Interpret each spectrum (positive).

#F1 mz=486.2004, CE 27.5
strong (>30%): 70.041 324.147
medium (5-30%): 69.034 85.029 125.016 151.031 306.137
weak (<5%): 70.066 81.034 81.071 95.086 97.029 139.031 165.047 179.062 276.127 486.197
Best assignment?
[M+H]+ of C22H32ClN3O7; a weak lead is CC(C)(COC1OC(CO)C(O)C(O)C1O)C(O)(CCc1ccc(Cl)cc1)Cn1cncn1 or something close to it. Class: Fatty Acyls. Confidence 0.64.
Peak formulas, by exact mass: m/z 69.034 C4H5O+; m/z 85.029 C4H5O2+; m/z 97.029 C5H5O2+; m/z 125.016 C7H6Cl+; m/z 151.031 C9H8Cl+; m/z 179.062 C11H12Cl+; m/z 306.137 C16H21ClN3O+; m/z 324.147 C16H23ClN3O2+; m/z 486.197 C22H33ClN3O7+ precursor
Possible structures for C22H32ClN3O7 [M+H]+ (probability): CC(C)(COC1OC(CO)C(O)C(O)C1O)C(O)(CCc1ccc(Cl)cc1)Cn1cncn1 64%; CC(C)(CO)C(CCc1ccc(Cl)cc1)(Cn1cncn1)OC1OC(CO)C(O)C(O)C1O (in silico) 4%; none of these 32%

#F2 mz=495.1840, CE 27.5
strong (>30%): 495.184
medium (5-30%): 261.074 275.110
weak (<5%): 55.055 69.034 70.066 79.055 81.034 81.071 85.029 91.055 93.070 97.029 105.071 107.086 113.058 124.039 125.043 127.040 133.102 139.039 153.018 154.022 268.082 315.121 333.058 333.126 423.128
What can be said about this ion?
Precursor loses C6H12O6 to 315.121. Fragments with one fitting formula: 139.039 C7H7O3+, 133.102 C10H13+, 124.039 C6H6NO2+, 105.071 C8H9+, 97.029 C5H5O2+, 93.070 C7H9+, 81.034 C5H5O+, 70.066 C4H8N+. Often a marker: 70.066 (proline immonium); isomers are possible.

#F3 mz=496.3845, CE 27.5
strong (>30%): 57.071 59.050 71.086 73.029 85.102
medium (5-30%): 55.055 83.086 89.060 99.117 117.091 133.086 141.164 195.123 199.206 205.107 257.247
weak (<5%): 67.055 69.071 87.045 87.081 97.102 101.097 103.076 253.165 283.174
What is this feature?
Ion formula probably C25H54NO8+. This spectrum alone may not be enough to confirm it. Confidence 0.70.
Peak formulas, by exact mass: m/z 55.055 C4H7+; m/z 57.071 C4H9+; m/z 59.050 C3H7O+; m/z 69.071 C5H9+; m/z 71.086 C5H11+; m/z 73.029 C3H5O2+; m/z 83.086 C6H11+; m/z 85.102 C6H13+; m/z 87.045 C4H7O2+; m/z 89.060 C4H9O2+; m/z 99.117 C7H15+; m/z 103.076 C5H11O2+; m/z 117.091 C6H13O2+; m/z 133.086 C6H13O3+; m/z 141.164 C10H21+; m/z 195.123 C8H19O5+; m/z 199.206 C13H27O+; m/z 205.107 C9H17O5+; m/z 257.247 C16H33O2+
Possible structures for C25H50O8 [M+NH4]+ (probability): CCCCCCCCCCCCOCCOCCOCCOCCOCCOCC(=O)OC 32%; none of these 68%

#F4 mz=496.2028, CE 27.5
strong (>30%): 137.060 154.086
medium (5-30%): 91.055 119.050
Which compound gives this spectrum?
Fragments with one fitting formula: 154.086 C8H12NO2+, 137.060 C8H9O2+.

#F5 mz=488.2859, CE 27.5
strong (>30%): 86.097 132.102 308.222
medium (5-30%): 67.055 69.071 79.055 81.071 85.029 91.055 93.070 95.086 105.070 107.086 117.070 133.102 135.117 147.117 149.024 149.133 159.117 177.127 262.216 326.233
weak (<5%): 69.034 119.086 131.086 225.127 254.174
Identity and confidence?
Likely formula C24H41NO9 ([M+H]+, ion C24H42NO9+). Confidence 0.79.
Peak formulas, by exact mass: m/z 67.055 C5H7+; m/z 69.071 C5H9+; m/z 79.055 C6H7+; m/z 81.071 C6H9+; m/z 85.029 C4H5O2+; m/z 86.097 C5H12N+; m/z 91.055 C7H7+; m/z 93.070 C7H9+; m/z 95.086 C7H11+; m/z 105.070 C8H9+; m/z 107.086 C8H11+; m/z 117.070 C9H9+; m/z 131.086 C10H11+; m/z 132.102 C6H14NO2+; m/z 133.102 C10H13+; m/z 135.117 C10H15+; m/z 147.117 C11H15+; m/z 149.024 C8H5O3+; m/z 149.133 C11H17+; m/z 159.117 C12H15+; m/z 177.127 C12H17O+; m/z 254.174 C14H24NO3+; m/z 262.216 C17H28NO+; m/z 308.222 C18H30NO3+; m/z 326.233 C18H32NO4+

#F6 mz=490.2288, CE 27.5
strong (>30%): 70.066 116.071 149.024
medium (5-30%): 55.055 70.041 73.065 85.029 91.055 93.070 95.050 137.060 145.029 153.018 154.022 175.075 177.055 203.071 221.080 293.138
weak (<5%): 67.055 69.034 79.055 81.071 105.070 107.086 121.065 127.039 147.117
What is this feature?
Ion formula probably C22H36NO11+. Confidence 0.61.
Peak formulas, by exact mass: m/z 55.055 C4H7+; m/z 70.066 C4H8N+; m/z 73.065 C4H9O+; m/z 79.055 C6H7+; m/z 81.071 C6H9+; m/z 85.029 C4H5O2+; m/z 91.055 C7H7+; m/z 93.070 C7H9+; m/z 95.050 C6H7O+; m/z 105.070 C8H9+; m/z 107.086 C8H11+; m/z 116.071 C5H10NO2+; m/z 121.065 C8H9O+; m/z 137.060 C8H9O2+; m/z 145.029 C9H5O2+; m/z 147.117 C11H15+; m/z 149.024 C8H5O3+; m/z 153.018 C7H5O4+; m/z 175.075 C11H11O2+; m/z 177.055 C10H9O3+; m/z 203.071 C12H11O3+; m/z 221.080 C12H13O4+; m/z 293.138 C16H21O5+

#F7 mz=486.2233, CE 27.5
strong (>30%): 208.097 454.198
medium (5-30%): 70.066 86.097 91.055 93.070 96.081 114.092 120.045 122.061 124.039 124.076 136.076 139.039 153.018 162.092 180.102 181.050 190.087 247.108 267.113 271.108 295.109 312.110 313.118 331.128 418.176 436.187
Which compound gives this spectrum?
Precursor loses CH4O to 454.198. Fragments with one fitting formula: 139.039 C7H7O3+, 136.076 C8H10NO+, 124.076 C7H10NO+, 124.039 C6H6NO2+, 122.061 C7H8NO+, 114.092 C6H12NO+, 96.081 C6H10N+, 93.070 C7H9+, 91.055 C7H7+. Tentative formulas, best first: C25H32N3O7+ (89% of fragment height).

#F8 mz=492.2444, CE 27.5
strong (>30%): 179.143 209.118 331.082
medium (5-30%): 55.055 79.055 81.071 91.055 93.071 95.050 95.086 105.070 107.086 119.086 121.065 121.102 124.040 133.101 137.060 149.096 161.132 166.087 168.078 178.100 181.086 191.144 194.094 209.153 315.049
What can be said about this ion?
Fragments with one fitting formula: 166.087 C9H12NO2+, 161.132 C12H17+, 149.096 C10H13O+, 137.060 C8H9O2+, 133.101 C10H13+, 124.040 C6H6NO2+, 121.102 C9H13+, 121.065 C8H9O+, 119.086 C9H11+, 107.086 C8H11+, 105.070 C8H9+, 95.086 C7H11+, 95.050 C6H7O+, 93.071 C7H9+.

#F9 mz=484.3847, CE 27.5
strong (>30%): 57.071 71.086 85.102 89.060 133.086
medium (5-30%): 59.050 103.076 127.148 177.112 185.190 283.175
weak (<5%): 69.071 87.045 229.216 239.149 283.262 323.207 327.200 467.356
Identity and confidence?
[M+NH4]+ of C24H50O8; a weak lead is CCCCCCCCCCOCCOCCOCCOCCOCCOCCOCCO or something close to it. Confidence 0.65.
Peak formulas, by exact mass: m/z 57.071 C4H9+; m/z 59.050 C3H7O+; m/z 71.086 C5H11+; m/z 85.102 C6H13+; m/z 87.045 C4H7O2+; m/z 89.060 C4H9O2+; m/z 103.076 C5H11O2+; m/z 127.148 C9H19+; m/z 133.086 C6H13O3+; m/z 177.112 C8H17O4+; m/z 185.190 C12H25O+; m/z 283.175 C12H27O7+
Possible structures for C24H50O8 [M+NH4]+ (probability): CCCCCCCCCCOCCOCCOCCOCCOCCOCCOCCO 65%; none of these 35%

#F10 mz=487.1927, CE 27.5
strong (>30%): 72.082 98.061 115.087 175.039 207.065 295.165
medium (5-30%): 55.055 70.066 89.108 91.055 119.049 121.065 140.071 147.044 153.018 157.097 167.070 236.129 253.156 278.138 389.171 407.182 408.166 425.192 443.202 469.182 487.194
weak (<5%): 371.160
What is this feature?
Ion formula probably C21H31N2O11+. Confidence 0.79.
Peak formulas, by exact mass: m/z 55.055 C4H7+; m/z 70.066 C4H8N+; m/z 72.082 C4H10N+; m/z 89.108 C4H13N2+; m/z 91.055 C7H7+; m/z 98.061 C5H8NO+; m/z 115.087 C5H11N2O+; m/z 119.049 C8H7O+; m/z 121.065 C8H9O+; m/z 140.071 C7H10NO2+; m/z 147.044 C9H7O2+; m/z 153.018 C7H5O4+; m/z 157.097 C7H13N2O2+; m/z 167.070 C9H11O3+; m/z 175.039 C10H7O3+; m/z 207.065 C11H11O4+; m/z 236.129 C13H18NO3+; m/z 253.156 C13H21N2O3+; m/z 278.138 C15H20NO4+; m/z 295.165 C15H23N2O4+; m/z 371.160 C20H23N2O5+; m/z 389.171 C20H25N2O6+; m/z 407.182 C20H27N2O7+; m/z 408.166 C20H26NO8+; m/z 425.192 C20H29N2O8+; m/z 443.202 C20H31N2O9+; m/z 469.182 C21H29N2O10+; m/z 487.194 C21H31N2O11+ precursor

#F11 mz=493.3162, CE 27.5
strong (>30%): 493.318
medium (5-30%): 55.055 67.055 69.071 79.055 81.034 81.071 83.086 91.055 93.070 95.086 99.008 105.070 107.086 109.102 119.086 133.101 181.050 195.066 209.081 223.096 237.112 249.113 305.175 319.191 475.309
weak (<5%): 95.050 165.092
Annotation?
Ion formula probably C28H45O7+. Confidence 0.76.
Peak formulas, by exact mass: m/z 55.055 C4H7+; m/z 67.055 C5H7+; m/z 69.071 C5H9+; m/z 79.055 C6H7+; m/z 81.034 C5H5O+; m/z 81.071 C6H9+; m/z 83.086 C6H11+; m/z 91.055 C7H7+; m/z 93.070 C7H9+; m/z 95.050 C6H7O+; m/z 95.086 C7H11+; m/z 99.008 C4H3O3+; m/z 105.070 C8H9+; m/z 107.086 C8H11+; m/z 109.102 C8H13+; m/z 119.086 C9H11+; m/z 133.101 C10H13+; m/z 165.092 C10H13O2+; m/z 181.050 C9H9O4+; m/z 195.066 C10H11O4+; m/z 209.081 C11H13O4+; m/z 223.096 C12H15O4+; m/z 237.112 C13H17O4+; m/z 249.113 C14H17O4+; m/z 305.175 C18H25O4+; m/z 319.191 C19H27O4+; m/z 493.318 C28H45O7+ precursor

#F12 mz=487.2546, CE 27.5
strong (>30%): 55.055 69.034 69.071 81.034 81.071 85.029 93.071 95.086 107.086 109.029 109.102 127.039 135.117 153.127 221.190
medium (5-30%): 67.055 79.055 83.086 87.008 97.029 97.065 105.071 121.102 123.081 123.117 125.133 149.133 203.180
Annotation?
Ion formula probably C24H39O10+. Confidence 0.81.
Peak formulas, by exact mass: m/z 55.055 C4H7+; m/z 67.055 C5H7+; m/z 69.034 C4H5O+; m/z 69.071 C5H9+; m/z 79.055 C6H7+; m/z 81.034 C5H5O+; m/z 81.071 C6H9+; m/z 83.086 C6H11+; m/z 85.029 C4H5O2+; m/z 87.008 C3H3O3+; m/z 93.071 C7H9+; m/z 95.086 C7H11+; m/z 97.029 C5H5O2+; m/z 97.065 C6H9O+; m/z 105.071 C8H9+; m/z 107.086 C8H11+; m/z 109.029 C6H5O2+; m/z 109.102 C8H13+; m/z 121.102 C9H13+; m/z 123.081 C8H11O+; m/z 123.117 C9H15+; m/z 125.133 C9H17+; m/z 127.039 C6H7O3+; m/z 135.117 C10H15+; m/z 149.133 C11H17+; m/z 153.127 C10H17O+; m/z 203.180 C15H23+; m/z 221.190 C15H25O+

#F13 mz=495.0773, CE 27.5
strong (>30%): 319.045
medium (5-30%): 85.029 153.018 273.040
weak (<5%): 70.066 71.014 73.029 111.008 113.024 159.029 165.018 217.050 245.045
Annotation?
[M+H]+ of C21H18O14; a weak lead is Myricetin 3-glucuronide, O=C(O)C1OC(Oc2c(-c3cc(O)c(O)c(O)c3)oc3cc(O)cc(O)c3c2=O)C(O)C(O)C1O or something close to it. Class: Flavonoids. Confidence 0.65.
Peak formulas, by exact mass: m/z 85.029 C4H5O2+; m/z 113.024 C5H5O3+; m/z 153.018 C7H5O4+; m/z 217.050 C12H9O4+; m/z 245.045 C13H9O5+; m/z 273.040 C14H9O6+; m/z 319.045 C15H11O8+
Possible structures for C21H18O14 [M+H]+ (probability): Myricetin 3-glucuronide, O=C(O)C1OC(Oc2c(-c3cc(O)c(O)c(O)c3)oc3cc(O)cc(O)c3c2=O)C(O)C(O)C1O 65%; none of these 35%

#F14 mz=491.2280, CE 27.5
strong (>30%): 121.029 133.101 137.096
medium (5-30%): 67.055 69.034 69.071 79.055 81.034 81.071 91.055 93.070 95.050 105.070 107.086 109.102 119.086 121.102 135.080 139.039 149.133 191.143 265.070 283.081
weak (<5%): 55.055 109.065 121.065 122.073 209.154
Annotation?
Likely formula C26H34O9 ([M+H]+, ion C26H35O9+). Class: Fatty Acyls. Confidence 0.82.
Peak formulas, by exact mass: m/z 55.055 C4H7+; m/z 67.055 C5H7+; m/z 69.034 C4H5O+; m/z 69.071 C5H9+; m/z 79.055 C6H7+; m/z 81.034 C5H5O+; m/z 81.071 C6H9+; m/z 91.055 C7H7+; m/z 93.070 C7H9+; m/z 95.050 C6H7O+; m/z 105.070 C8H9+; m/z 107.086 C8H11+; m/z 109.065 C7H9O+; m/z 109.102 C8H13+; m/z 119.086 C9H11+; m/z 121.029 C7H5O2+; m/z 121.065 C8H9O+; m/z 121.102 C9H13+; m/z 133.101 C10H13+; m/z 135.080 C9H11O+; m/z 137.096 C9H13O+; m/z 139.039 C7H7O3+; m/z 149.133 C11H17+; m/z 191.143 C13H19O+; m/z 209.154 C13H21O2+; m/z 265.070 C13H13O6+; m/z 283.081 C13H15O7+
Possible structures for C26H34O9 [M+H]+ (probability): CC1=CC(=O)CC(C)(C)C1C=CC(C)OC1OC(COC(=O)c2ccc(O)cc2)C(O)C(O)C1O (in silico) 15%; none of these 85%

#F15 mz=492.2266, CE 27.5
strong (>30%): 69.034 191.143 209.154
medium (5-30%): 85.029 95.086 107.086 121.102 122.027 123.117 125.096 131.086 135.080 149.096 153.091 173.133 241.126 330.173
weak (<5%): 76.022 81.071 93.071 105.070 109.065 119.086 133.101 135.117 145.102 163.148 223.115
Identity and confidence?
Likely formula C22H37NO9S ([M+H]+, ion C22H38NO9S+). Confidence 0.76.
Peak formulas, by exact mass: m/z 69.034 C4H5O+; m/z 76.022 C2H6NS+; m/z 81.071 C6H9+; m/z 85.029 C4H5O2+; m/z 93.071 C7H9+; m/z 95.086 C7H11+; m/z 107.086 C8H11+; m/z 109.065 C7H9O+; m/z 121.102 C9H13+; m/z 122.027 C3H8NO2S+; m/z 123.117 C9H15+; m/z 125.096 C8H13O+; m/z 131.086 C10H11+; m/z 133.101 C10H13+; m/z 135.080 C9H11O+; m/z 135.117 C10H15+; m/z 149.096 C10H13O+; m/z 153.091 C9H13O2+; m/z 163.148 C12H19+; m/z 173.133 C13H17+; m/z 191.143 C13H19O+; m/z 209.154 C13H21O2+; m/z 241.126 C13H21O2S+; m/z 330.173 C16H28NO4S+

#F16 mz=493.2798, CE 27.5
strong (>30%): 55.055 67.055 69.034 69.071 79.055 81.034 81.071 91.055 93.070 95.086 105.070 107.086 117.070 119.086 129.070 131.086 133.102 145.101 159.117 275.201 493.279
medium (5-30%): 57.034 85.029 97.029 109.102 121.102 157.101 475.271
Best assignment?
Ion formula probably C27H41O8+. Confidence 0.81.
Peak formulas, by exact mass: m/z 55.055 C4H7+; m/z 57.034 C3H5O+; m/z 67.055 C5H7+; m/z 69.034 C4H5O+; m/z 69.071 C5H9+; m/z 79.055 C6H7+; m/z 81.034 C5H5O+; m/z 81.071 C6H9+; m/z 85.029 C4H5O2+; m/z 91.055 C7H7+; m/z 93.070 C7H9+; m/z 95.086 C7H11+; m/z 97.029 C5H5O2+; m/z 105.070 C8H9+; m/z 107.086 C8H11+; m/z 109.102 C8H13+; m/z 117.070 C9H9+; m/z 119.086 C9H11+; m/z 121.102 C9H13+; m/z 129.070 C10H9+; m/z 131.086 C10H11+; m/z 133.102 C10H13+; m/z 145.101 C11H13+; m/z 157.101 C12H13+; m/z 159.117 C12H15+; m/z 275.201 C18H27O2+; m/z 475.271 C27H39O7+; m/z 493.279 C27H41O8+ precursor

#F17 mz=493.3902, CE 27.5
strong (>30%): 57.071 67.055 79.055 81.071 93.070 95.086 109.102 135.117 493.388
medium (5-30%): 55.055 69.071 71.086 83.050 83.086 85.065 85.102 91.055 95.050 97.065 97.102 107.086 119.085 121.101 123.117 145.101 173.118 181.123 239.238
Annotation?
Ion formula probably C30H53O5+.
Peak formulas, by exact mass: m/z 55.055 C4H7+; m/z 57.071 C4H9+; m/z 67.055 C5H7+; m/z 69.071 C5H9+; m/z 71.086 C5H11+; m/z 79.055 C6H7+; m/z 81.071 C6H9+; m/z 83.050 C5H7O+; m/z 83.086 C6H11+; m/z 85.065 C5H9O+; m/z 85.102 C6H13+; m/z 91.055 C7H7+; m/z 93.070 C7H9+; m/z 95.050 C6H7O+; m/z 95.086 C7H11+; m/z 97.065 C6H9O+; m/z 97.102 C7H13+; m/z 107.086 C8H11+; m/z 109.102 C8H13+; m/z 119.085 C9H11+; m/z 121.101 C9H13+; m/z 123.117 C9H15+; m/z 135.117 C10H15+; m/z 145.101 C11H13+; m/z 173.118 C9H17O3+; m/z 181.123 C11H17O2+; m/z 239.238 C16H31O+; m/z 493.388 C30H53O5+ precursor

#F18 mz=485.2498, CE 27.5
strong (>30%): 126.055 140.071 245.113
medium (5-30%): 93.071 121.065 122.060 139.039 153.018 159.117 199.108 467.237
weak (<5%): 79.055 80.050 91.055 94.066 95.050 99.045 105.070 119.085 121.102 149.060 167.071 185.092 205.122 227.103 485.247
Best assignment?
Tentative formulas, best first: C23H37N2O9+ (94% of fragment height). The first would be C23H36N2O9 as [M+H]+. Under C23H37N2O9+: main product ions: 245.113 C10H17N2O5+, 199.108 C9H15N2O3+, 185.092 C8H13N2O3+, 167.071 C9H11O3+, 159.117 C12H15+, 153.018 C7H5O4+, 140.071 C7H10NO2+, 139.039 C7H7O3+, 126.055 C6H8NO2+, 122.060 C7H8NO+, 121.065 C8H9O+, 93.071 C7H9+.

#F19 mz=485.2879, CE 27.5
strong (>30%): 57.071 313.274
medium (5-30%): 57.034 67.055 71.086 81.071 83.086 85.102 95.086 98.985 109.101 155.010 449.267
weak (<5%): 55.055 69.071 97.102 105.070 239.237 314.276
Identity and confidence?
Tentatively the lipid LPG 16:0 (C22H45O9P, [M+H]+). Confidence 0.64.
Peak formulas, by exact mass: m/z 57.034 C3H5O+; m/z 57.071 C4H9+; m/z 67.055 C5H7+; m/z 69.071 C5H9+; m/z 71.086 C5H11+; m/z 81.071 C6H9+; m/z 83.086 C6H11+; m/z 85.102 C6H13+; m/z 95.086 C7H11+; m/z 98.985 H4O4P+; m/z 109.101 C8H13+; m/z 155.010 C3H8O5P+; m/z 313.274 C19H37O3+; m/z 449.267 C22H42O7P+

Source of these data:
Study organism: Calliandra haematocephala
Mass spectrometer: Q Exactive
Study: Reference metabolome of Calliandra haematocephala, several tissues, redundant spectra removed
